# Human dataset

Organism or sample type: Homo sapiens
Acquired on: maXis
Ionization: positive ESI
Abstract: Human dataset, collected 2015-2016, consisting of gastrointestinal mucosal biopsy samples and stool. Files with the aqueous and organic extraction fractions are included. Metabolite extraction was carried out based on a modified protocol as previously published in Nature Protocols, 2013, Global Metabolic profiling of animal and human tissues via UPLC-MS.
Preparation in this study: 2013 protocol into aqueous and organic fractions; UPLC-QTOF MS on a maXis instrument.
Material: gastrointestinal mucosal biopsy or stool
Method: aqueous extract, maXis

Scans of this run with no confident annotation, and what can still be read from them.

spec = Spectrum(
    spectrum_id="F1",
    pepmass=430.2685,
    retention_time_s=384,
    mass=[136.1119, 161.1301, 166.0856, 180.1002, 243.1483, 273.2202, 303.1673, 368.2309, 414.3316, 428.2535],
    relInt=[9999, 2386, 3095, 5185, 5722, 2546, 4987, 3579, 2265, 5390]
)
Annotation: Low-mass fragments fit 136.1119 C9H14N+.

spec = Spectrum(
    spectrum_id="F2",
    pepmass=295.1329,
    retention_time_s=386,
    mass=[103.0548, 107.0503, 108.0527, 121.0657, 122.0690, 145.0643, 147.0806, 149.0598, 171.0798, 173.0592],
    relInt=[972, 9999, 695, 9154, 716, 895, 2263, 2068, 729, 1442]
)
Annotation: Likely formula C19H18O3 ([M+H]+, ion C19H19O3+). (p = 0.73).
Peaks:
103.0548 C8H7+
121.0657 C8H9O+
145.0643 C10H9O+
147.0806 C10H11O+
149.0598 C9H9O2+
171.0798 C12H11O+
173.0592 C11H9O2+

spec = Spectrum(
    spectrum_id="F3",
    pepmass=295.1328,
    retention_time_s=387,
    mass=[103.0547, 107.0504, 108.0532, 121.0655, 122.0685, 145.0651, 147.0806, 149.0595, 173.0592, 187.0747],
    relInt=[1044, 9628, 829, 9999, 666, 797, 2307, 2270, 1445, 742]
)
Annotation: Likely formula C19H18O3 ([M+H]+, ion C19H19O3+). (p = 0.73).
Peaks:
103.0547 C8H7+
121.0655 C8H9O+
145.0651 C10H9O+
147.0806 C10H11O+
149.0595 C9H9O2+
173.0592 C11H9O2+
187.0747 C12H11O2+

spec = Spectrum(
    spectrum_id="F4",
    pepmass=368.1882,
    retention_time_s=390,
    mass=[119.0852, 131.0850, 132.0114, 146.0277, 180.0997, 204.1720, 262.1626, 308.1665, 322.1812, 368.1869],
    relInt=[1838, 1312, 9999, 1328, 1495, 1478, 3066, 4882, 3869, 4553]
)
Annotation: Likely formula C19H29NO4S ([M+H]+, ion C19H30NO4S+). (p = 0.89).
Peaks:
119.0852 C9H11+
131.0850 C10H11+
132.0114 C4H6NO2S+
146.0277 C5H8NO2S+
262.1626 C16H24NS+
308.1665 C17H26NO2S+ (loss of C2H4O2)
368.1869 precursor

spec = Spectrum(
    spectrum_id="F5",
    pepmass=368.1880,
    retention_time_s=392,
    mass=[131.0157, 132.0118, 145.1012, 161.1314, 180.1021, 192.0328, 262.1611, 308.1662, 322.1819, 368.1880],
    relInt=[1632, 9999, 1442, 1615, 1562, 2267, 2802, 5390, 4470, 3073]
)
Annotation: Likely formula C19H29NO4S ([M+H]+, ion C19H30NO4S+). (p = 0.87).
Peaks:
131.0157 C5H7O2S+
132.0118 C4H6NO2S+
145.1012 C11H13+
180.1021 C10H14NO2+
192.0328 C6H10NO4S+
262.1611 C16H24NS+
308.1662 C17H26NO2S+ (loss of C2H4O2)
322.1819 C18H28NO2S+ (loss of CH2O2)
368.1880 precursor

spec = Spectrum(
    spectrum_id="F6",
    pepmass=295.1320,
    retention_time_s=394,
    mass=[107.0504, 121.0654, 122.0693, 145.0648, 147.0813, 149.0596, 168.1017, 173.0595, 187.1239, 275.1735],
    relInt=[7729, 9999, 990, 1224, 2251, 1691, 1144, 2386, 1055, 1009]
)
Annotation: Low-mass fragments fit 121.0654 C8H9O+.

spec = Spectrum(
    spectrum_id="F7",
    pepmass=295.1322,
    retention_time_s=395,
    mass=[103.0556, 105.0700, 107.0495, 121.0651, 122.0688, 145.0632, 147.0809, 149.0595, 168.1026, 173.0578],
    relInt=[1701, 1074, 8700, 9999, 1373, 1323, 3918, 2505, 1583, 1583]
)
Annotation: Likely formula C19H18O3 ([M+H]+, ion C19H19O3+). (p = 0.70).
Peaks:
105.0700 C8H9+
107.0495 C7H7O+
121.0651 C8H9O+
147.0809 C10H11O+
149.0595 C9H9O2+

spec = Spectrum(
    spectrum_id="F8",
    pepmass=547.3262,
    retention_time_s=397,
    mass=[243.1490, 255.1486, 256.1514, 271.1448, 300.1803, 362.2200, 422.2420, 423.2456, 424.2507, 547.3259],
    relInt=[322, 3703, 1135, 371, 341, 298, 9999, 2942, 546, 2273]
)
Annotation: Likely formula C32H42N4O4 ([M+H]+, ion C32H43N4O4+). Likely class: Tetrapyrroles and derivatives. (p = 0.79).
Peaks:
255.1486 C16H19N2O+
422.2420 C25H32N3O3+
547.3259 precursor

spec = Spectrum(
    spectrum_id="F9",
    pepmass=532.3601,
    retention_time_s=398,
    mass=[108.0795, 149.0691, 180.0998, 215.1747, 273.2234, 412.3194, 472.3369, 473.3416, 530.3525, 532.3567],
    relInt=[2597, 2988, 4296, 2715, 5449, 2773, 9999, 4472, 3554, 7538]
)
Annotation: Unknown.

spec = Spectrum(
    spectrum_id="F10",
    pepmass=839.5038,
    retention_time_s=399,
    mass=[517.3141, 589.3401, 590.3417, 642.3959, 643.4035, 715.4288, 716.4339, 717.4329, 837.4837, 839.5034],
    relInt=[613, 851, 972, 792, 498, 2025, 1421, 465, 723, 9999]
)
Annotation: Not annotated.

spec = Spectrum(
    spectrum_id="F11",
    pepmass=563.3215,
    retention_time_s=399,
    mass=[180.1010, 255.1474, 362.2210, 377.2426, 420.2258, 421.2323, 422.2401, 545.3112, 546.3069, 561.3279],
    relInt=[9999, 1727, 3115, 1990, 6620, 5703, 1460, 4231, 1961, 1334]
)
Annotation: Likely formula C32H42N4O5 ([M+H]+, ion C32H43N4O5+). (p = 0.77).
Peaks:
180.1010 C10H14NO2+
255.1474 C13H21NO4+•
362.2210 C23H28N3O+
377.2426 C21H33N2O4+
420.2258 C25H30N3O3+
545.3112 C32H41N4O4+ (loss of H2O)

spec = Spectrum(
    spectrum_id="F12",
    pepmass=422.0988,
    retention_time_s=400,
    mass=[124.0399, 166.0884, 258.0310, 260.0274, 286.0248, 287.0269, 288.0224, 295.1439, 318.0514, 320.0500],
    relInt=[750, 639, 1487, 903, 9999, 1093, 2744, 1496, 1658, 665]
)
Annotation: [M+H]+ of C20H20ClNO7, probably O-Des[2-aminoethyl]-O-carboxymethyl dehydroamlodipine, CCOC(=O)c1c(COCC(=O)O)nc(C)c(C(=O)OC)c1-c1ccccc1Cl. Likely class: Benzene and substituted derivatives. (p = 0.84).
Peaks:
124.0399 C6H6NO2+
258.0310 C14H9ClNO2+
286.0248 C15H9ClNO3+
318.0514 C16H13ClNO4+
Candidates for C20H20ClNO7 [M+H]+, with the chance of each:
O-Des[2-aminoethyl]-O-carboxymethyl dehydroamlodipine, CCOC(=O)c1c(COCC(=O)O)nc(C)c(C(=O)OC)c1-c1ccccc1Cl, p=0.84
other, p=0.16

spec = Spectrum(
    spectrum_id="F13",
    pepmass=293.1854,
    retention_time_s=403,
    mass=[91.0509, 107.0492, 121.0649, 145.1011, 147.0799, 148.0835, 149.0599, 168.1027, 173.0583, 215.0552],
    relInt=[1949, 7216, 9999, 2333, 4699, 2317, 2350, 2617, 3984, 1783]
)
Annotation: Ion formula probably C16H25N2O3+. (p = 0.57).
Peaks:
91.0509 C2H7N2O2+
107.0492 C7H7O+
121.0649 C8H9O+
145.1011 C11H13+
147.0799 C10H11O+
149.0599 C9H9O2+
168.1027 C9H14NO2+

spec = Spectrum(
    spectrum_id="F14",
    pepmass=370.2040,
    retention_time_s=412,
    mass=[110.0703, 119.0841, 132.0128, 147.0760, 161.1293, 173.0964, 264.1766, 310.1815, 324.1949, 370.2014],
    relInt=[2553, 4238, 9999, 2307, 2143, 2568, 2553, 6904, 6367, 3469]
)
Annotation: Ion formula probably C19H32NO4S+. A better scan would help confirm this.

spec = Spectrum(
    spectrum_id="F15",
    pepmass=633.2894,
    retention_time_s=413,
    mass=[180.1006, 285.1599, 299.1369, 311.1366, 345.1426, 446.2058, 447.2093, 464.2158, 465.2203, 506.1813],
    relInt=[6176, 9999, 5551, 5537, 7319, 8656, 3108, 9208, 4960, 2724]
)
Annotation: Unknown.
